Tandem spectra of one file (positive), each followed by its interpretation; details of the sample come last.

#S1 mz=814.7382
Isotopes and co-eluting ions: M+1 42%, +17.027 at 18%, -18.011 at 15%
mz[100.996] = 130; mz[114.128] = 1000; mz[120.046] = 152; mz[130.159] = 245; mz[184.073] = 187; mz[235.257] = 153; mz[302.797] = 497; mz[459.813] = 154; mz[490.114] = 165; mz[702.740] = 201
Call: Unknown. RT = 24.1 min CE 30.

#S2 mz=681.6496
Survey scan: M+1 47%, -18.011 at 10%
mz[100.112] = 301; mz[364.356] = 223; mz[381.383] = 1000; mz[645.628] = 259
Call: The ion is C42H85N2O4+. RT = 24.1 min CE 30.

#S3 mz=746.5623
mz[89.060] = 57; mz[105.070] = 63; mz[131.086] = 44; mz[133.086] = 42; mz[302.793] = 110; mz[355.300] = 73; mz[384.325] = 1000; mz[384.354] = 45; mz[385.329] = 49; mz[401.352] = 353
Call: Unassigned. The spectrum may be mixed. RT = 24.1 min CE 30.

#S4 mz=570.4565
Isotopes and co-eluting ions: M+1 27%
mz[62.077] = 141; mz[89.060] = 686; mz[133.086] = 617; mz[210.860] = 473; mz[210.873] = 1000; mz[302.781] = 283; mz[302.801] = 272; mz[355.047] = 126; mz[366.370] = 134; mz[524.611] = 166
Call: Not annotated. RT = 24.1 min CE 30.

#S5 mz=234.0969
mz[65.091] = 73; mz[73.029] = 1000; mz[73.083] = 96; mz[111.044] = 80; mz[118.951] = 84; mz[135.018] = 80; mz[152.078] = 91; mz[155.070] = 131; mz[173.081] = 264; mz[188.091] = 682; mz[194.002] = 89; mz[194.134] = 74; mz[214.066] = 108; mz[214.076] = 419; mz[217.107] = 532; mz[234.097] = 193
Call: The ion is C9H16NO6+. This scan alone may not settle the call. Confidence 0.95. The spectrum may be mixed. RT = 24.1 min CE 30.
Ranked candidates for C9H15NO6 [M+H]+: 2-[bis(2-formyloxyethyl)amino]ethyl formate, O=COCCN(CCOC=O)CCOC=O (15%) | 2-[(1-carboxy-2-methylpropyl)amino]butanedioic acid, CC(C)C(NC(CC(=O)O)C(=O)O)C(=O)O (4%) | 2-[[(1S)-1-carboxyethyl]amino]hexanedioic acid, CC(NC(CCCC(=O)O)C(=O)O)C(=O)O (3%) | other (78%)
Annotated peaks: 73.029 C3H5O2+ | 111.044 C6H7O2+ | 155.070 C8H11O3+ | 173.081 C8H13O4+ | 188.091 C8H14NO4+ | 234.097 precursor

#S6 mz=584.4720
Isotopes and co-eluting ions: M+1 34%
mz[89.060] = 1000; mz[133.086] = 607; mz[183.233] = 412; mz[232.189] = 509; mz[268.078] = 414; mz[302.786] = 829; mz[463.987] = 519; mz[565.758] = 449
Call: Tentative composition C30H66NO9+. RT = 24.1 min CE 30.

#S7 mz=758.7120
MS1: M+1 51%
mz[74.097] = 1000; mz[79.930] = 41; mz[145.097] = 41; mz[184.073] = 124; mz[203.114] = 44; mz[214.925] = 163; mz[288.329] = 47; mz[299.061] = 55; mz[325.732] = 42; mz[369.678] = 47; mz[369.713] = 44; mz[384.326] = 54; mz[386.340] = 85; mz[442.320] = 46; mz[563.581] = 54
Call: Candidate ion formulas, none certain: C48H92N3O3+ (score 0.16, explains 39%). RT = 24.1 min CE 30.

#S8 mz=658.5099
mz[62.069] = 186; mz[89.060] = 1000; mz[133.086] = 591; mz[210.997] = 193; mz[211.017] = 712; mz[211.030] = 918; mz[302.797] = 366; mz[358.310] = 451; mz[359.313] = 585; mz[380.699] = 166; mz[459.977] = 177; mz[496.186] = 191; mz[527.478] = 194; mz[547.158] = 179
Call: No confident match or formula. The spectrum may be mixed. RT = 24.1 min CE 30.

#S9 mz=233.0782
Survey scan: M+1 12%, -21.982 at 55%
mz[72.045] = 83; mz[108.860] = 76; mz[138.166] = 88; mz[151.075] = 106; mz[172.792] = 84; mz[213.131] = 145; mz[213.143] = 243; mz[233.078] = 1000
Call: The ion is C11H14NaO4+. This ion alone may not settle the call. RT = 24.0 min CE 30.

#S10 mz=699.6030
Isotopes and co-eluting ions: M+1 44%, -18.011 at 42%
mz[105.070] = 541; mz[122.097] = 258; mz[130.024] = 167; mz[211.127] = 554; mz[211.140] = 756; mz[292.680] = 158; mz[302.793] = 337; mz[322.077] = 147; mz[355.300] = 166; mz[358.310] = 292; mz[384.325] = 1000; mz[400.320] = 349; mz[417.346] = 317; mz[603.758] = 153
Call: No confident match or formula. RT = 24.1 min CE 30.

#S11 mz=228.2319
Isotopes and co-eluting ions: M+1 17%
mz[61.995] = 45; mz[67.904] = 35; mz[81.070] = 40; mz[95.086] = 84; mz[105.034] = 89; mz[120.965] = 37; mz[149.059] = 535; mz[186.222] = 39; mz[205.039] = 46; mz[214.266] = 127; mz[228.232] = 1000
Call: No annotation. RT = 24.1 min CE 30.

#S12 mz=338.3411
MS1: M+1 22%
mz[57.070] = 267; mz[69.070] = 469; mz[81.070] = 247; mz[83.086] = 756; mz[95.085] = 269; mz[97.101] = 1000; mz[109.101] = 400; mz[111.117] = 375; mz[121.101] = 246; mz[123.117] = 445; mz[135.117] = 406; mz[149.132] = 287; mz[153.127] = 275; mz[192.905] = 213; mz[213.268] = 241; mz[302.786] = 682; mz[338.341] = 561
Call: The ion is C22H44NO+. This scan alone may not settle the call. Confidence 0.97. RT = 24.1 min CE 30.
Annotated peaks: 57.070 C4H9+ | 69.070 C5H9+ | 81.070 C6H9+ | 83.086 C6H11+ | 95.085 C7H11+ | 97.101 C7H13+ | 109.101 C8H13+ | 111.117 C8H15+ | 121.101 C9H13+ | 123.117 C9H15+ | 135.117 C10H15+ | 149.132 C11H17+ | 153.127 C10H17O+ | 338.341 precursor

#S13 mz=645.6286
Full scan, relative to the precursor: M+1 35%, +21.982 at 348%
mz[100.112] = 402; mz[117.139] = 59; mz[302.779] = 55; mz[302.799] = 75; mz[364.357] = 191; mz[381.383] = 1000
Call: The ion is C42H81N2O2+. RT = 24.1 min CE 30.

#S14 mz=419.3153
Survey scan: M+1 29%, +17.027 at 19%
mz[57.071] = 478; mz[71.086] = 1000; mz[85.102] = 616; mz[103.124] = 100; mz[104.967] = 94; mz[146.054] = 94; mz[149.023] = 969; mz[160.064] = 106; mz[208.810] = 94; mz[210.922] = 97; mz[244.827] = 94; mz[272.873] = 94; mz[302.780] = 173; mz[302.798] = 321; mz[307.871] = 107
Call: Likely formula C26H42O4 ([M+H]+, ion C26H43O4+). The call may need more than this one scan. Confidence 0.71. RT = 24.0 min CE 30.
Annotated peaks: 57.071 C4H9+ | 71.086 C5H11+ | 85.102 C6H13+ | 149.023 C8H5O3+

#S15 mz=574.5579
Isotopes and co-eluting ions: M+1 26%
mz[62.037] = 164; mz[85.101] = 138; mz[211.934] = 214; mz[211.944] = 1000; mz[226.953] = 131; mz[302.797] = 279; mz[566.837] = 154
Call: Reads as inorganic or metal-containing ion. Confidence 0.65. RT = 24.1 min CE 30.

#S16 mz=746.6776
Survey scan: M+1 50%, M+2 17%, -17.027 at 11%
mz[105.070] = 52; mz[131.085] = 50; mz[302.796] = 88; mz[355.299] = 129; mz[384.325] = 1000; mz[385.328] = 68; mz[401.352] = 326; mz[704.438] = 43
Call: Candidate ion formulas, none certain: C44H93NO5P+ (score 0.48, explains 59%). RT = 24.0 min CE 30.

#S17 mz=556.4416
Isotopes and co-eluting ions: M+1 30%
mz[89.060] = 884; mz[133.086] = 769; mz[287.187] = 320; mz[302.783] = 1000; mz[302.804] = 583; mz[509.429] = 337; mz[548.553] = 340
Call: Tentative composition C28H62NO9+. RT = 24.1 min CE 30.

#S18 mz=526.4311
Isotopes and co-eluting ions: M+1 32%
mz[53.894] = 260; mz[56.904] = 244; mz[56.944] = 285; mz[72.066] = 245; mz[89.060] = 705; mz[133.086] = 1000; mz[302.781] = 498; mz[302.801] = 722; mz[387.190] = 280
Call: No confident match or formula. RT = 24.1 min CE 30.

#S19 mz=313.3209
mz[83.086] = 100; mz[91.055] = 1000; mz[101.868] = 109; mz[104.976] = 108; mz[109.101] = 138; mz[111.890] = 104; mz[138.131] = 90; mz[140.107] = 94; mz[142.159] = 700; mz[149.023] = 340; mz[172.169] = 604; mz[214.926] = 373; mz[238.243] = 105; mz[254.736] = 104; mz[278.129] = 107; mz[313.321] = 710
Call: Likely formula C19H40N2O ([M+H]+, ion C19H41N2O+). This scan alone may not settle the call. Confidence 0.83. The spectrum may be mixed. RT = 24.0 min CE 30.
Annotated peaks: 83.086 C6H11+ | 91.055 C7H7+ | 109.101 C8H13+ | 140.107 C8H14NO+ | 142.159 C9H20N+ | 172.169 C10H22NO+ | 313.321 precursor

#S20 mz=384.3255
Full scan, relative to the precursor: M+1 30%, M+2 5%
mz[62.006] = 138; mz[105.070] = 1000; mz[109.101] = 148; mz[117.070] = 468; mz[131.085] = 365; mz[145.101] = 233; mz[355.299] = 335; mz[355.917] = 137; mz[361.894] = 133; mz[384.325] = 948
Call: Not annotated. RT = 24.1 min CE 30.

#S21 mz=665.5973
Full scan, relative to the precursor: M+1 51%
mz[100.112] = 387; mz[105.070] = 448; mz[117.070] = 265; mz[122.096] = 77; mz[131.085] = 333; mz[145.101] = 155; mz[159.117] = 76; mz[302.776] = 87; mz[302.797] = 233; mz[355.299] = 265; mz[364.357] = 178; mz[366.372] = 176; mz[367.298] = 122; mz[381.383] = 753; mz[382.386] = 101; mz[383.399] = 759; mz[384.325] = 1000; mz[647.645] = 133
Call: No annotation. RT = 24.1 min CE 30.

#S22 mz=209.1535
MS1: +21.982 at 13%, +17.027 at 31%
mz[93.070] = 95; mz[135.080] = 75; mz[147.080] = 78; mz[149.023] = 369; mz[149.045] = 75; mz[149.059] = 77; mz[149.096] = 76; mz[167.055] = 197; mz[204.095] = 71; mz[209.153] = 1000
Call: Tentative composition C13H21O2+. The call may need more than this one scan. RT = 24.1 min CE 30.

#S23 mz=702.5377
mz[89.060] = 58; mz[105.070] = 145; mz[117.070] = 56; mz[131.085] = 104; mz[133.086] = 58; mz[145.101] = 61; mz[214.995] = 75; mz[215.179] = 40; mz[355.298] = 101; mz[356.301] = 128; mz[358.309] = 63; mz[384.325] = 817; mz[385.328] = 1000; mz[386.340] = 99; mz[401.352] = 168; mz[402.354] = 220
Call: Not annotated. The spectrum may be mixed. RT = 24.1 min CE 30.

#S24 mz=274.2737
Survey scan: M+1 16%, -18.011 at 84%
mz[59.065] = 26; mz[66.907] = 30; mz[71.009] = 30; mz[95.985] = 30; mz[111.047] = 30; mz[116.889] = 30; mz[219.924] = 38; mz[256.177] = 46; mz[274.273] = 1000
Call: Tentative composition C16H36NO2+. RT = 24.1 min CE 30.

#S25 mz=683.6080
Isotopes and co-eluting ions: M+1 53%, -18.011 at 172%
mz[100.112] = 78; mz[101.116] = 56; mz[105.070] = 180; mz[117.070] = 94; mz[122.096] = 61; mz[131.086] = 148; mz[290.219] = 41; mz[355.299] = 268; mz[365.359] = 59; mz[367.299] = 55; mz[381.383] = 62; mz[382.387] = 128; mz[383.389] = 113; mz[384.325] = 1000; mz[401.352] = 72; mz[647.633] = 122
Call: Neutral losses: HCl to 647.633. RT = 24.0 min CE 30.

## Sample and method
Acquired on: Thermo Q Exactive HF-X Orbitrap
Preparation in this study: Cells treated 24 h, MTBE/methanol lipid extraction with SPLASH LIPIDOMIX internal standard; reversed phase C30 LC, Q Exactive HF-X, polarity switching, MS 200-1400 m/z.
Run type: pooled QC
Method: data-dependent MS2, positive mode
This injection: material: Hep3B Cells; chromatography: Reversed phase; Thermo Accucore C30 (150 x 2.1mm,2.6um)
Study: Hep3B PNPLA3 wild type and PNPLA3(I148M) lipidomics
